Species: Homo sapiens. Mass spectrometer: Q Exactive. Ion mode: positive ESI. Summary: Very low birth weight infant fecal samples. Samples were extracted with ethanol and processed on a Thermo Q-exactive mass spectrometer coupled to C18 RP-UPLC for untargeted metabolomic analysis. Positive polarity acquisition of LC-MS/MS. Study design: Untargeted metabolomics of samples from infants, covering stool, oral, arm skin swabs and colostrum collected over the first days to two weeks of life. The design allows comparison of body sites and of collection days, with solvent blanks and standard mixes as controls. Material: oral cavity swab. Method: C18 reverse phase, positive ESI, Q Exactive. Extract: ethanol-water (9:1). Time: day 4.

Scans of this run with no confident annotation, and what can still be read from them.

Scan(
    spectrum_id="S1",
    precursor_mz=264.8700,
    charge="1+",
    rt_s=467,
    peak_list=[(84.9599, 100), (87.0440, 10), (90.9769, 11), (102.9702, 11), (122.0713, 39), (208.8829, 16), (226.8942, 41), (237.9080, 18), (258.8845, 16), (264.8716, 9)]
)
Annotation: Reads as inorganic or metal-containing ion. Estimated probability 0.80.

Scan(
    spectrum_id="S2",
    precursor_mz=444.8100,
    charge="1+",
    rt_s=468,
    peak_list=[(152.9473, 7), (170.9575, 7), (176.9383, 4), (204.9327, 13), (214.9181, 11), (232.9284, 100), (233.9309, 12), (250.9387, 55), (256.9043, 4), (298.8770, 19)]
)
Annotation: Reads as inorganic or metal-containing ion. Estimated probability 0.80.

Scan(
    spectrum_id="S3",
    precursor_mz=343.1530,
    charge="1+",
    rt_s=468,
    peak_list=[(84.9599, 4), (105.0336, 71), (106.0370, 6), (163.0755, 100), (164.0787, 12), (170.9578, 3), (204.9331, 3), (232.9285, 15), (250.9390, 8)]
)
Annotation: Likely Di(propylene glycol) dibenzoate, CC(COCC(C)OC(=O)c1ccccc1)OC(=O)c1ccccc1 or a close isomer (C20H22O5, [M+H]+). A better scan would help confirm this. Estimated probability 0.72.
Peaks: 163.0755 C10H11O2+; 105.0336 C7H5O+
Structure candidates for C20H22O5 [M+H]+, most likely first: Di(propylene glycol) dibenzoate, CC(COCC(C)OC(=O)c1ccccc1)OC(=O)c1ccccc1: 0.36; 2-(2-benzoyloxypropoxy)propyl benzoate, CC(COC(=O)c1ccccc1)OCC(C)OC(=O)c1ccccc1: 0.21; 3-(3-benzoyloxypropoxy)propyl benzoate, O=C(OCCCOCCCOC(=O)c1ccccc1)c1ccccc1: 0.09; none of these: 0.34
